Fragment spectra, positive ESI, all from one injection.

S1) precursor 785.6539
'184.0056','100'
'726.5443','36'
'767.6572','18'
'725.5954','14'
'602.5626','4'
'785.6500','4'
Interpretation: Tentative composition C45H90N2O6P+. It comes off at 1311 s.

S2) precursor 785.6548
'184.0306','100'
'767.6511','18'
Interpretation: Likely the lipid SM 40:2;O2 (C45H89N2O6P, [M+H]+). (p = 0.79). It comes off at 1336 s.

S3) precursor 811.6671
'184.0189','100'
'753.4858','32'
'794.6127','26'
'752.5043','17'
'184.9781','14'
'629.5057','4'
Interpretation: Ion C47H92N2O6P+, likely [M+H]+ of C47H91N2O6P; structure open. A better scan would help confirm this. (p = 0.74). It comes off at 1320 s.

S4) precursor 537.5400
'281.3194','100' C20H41+
'299.3126','31'
'282.2553','17'
'309.3492','4'
'253.2797','3'
Interpretation: Tentative composition C34H69N2O2+. A better scan would help confirm this. (p = 0.73). It comes off at 1279 s.
Chance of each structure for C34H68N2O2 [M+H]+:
- N-[2-(hexadecanoylamino)ethyl]hexadecanamide, CCCCCCCCCCCCCCCC(=O)NCCNC(=O)CCCCCCCCCCCCCCC (0.45)
- 2-hexyl-N-[2-(2-hexyldecanoylamino)ethyl]decanamide, CCCCCCCCC(CCCCCC)C(=O)NCCNC(=O)C(CCCCCC)CCCCCCCC (0.03)
- none of these (0.52)

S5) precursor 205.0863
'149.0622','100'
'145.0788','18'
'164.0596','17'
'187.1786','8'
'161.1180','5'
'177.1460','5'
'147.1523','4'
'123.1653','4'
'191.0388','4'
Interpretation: Tentative composition C12H13O3+. A better scan would help confirm this. Some main peaks are unassigned, so the spectrum may be mixed. It comes off at 1347 s.

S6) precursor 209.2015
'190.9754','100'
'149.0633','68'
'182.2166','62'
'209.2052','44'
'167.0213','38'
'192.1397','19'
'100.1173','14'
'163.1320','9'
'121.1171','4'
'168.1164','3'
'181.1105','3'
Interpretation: The ion is C13H25N2+. A better scan would help confirm this. Some main peaks are unassigned, so the spectrum may be mixed. It comes off at 1321 s.

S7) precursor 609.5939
'591.5793','100' C38H75N2O2+ loss of H2O
'325.3190','26'
'353.3512','22' C22H45N2O+
'343.3152','4'
'371.3488','4'
Interpretation: Ion C38H77N2O3+, likely [M+H]+ of C38H76N2O3; structure open. (p = 0.76). It comes off at 1333 s.
Chance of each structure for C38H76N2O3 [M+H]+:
- 12-hydroxy-N-[2-(octadecanoylamino)ethyl]octadecanamide, CCCCCCCCCCCCCCCCCC(=O)NCCNC(=O)CCCCCCCCCCC(O)CCCCCC (0.35)
- none of these (0.65)

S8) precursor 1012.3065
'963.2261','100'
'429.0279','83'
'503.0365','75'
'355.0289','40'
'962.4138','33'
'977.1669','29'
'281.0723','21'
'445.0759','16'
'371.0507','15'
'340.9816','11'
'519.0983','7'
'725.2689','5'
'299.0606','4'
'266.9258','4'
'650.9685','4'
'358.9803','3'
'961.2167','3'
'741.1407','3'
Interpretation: Likely siloxane background ion. A better scan would help confirm this. (p = 0.93). It comes off at 1289 s.

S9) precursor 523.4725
'523.4735','100' C33H63O4+ precursor
'95.0856','36' C7H11+
'109.1014','28' C8H13+
'123.1172','17' C9H15+
'211.2064','15' C14H27O+
'97.1012','11' C7H13+
'239.2377','10' C16H31O+
'137.1330','8' C10H17+
'111.1171','7' C8H15+
'183.1749','3' C12H23O+
'193.1954','2' C14H25+
'151.1488','2' C11H19+
'221.2269','2' C16H29+
'165.1645','2' C12H21+
'125.1328','2' C9H17+
Interpretation: Tentative composition C33H63O4+. It comes off at 1310 s.

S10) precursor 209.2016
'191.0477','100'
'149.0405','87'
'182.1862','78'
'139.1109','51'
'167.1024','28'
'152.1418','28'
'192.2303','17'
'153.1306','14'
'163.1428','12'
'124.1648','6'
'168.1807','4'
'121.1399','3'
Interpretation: The ion is C13H25N2+. A better scan would help confirm this. Some main peaks are unassigned, so the spectrum may be mixed. It comes off at 1348 s.

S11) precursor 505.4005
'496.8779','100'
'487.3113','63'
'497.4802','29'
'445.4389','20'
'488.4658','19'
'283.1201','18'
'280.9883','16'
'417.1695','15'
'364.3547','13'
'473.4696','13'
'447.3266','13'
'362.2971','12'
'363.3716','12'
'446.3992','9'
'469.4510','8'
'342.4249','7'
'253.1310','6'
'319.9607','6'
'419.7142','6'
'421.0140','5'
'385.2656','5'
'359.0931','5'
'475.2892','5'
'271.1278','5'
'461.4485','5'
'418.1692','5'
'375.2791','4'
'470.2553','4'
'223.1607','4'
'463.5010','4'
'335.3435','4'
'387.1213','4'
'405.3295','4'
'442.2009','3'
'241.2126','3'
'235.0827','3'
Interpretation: Tentative composition C30H53N2O4+. A better scan would help confirm this. Some main peaks are unassigned, so the spectrum may be mixed. It comes off at 1288 s.

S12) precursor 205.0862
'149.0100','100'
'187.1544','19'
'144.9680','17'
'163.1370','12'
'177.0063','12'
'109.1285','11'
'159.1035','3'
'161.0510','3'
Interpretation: Tentative composition C12H13O3+. A better scan would help confirm this. Some main peaks are unassigned, so the spectrum may be mixed. It comes off at 1305 s.

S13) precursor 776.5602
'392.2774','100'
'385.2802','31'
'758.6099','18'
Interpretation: Tentative composition C45H79NO7P+. A better scan would help confirm this. It comes off at 1282 s.

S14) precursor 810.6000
'627.5344','100'
'146.9822','77' C2H5NaO4P+
'751.5274','59' C41H77NaO8P+ loss of C3H9N
'605.5522','43'
'810.6011','35' C44H86NNaO8P+ precursor
'467.2549','4' C23H41NaO6P+
'628.5399','4'
Interpretation: The ion is C44H86NNaO8P+. A better scan would help confirm this. (p = 0.92). It comes off at 1314 s.

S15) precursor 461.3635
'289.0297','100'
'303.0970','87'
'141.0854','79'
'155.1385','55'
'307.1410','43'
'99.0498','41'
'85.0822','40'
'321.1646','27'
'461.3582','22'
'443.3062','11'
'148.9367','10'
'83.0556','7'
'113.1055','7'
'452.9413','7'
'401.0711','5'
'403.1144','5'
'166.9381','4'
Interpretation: Tentative composition C29H49O4+. A better scan would help confirm this. Some main peaks are unassigned, so the spectrum may be mixed. It comes off at 1344 s.

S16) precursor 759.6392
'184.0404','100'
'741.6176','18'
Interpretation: Tentative composition C43H88N2O6P+. A better scan would help confirm this. It comes off at 1324 s.

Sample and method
MS platform: LTQ Velos ETD
Run type: pooled QC
Method: LC-MS/MS lipidomics, positive mode
Data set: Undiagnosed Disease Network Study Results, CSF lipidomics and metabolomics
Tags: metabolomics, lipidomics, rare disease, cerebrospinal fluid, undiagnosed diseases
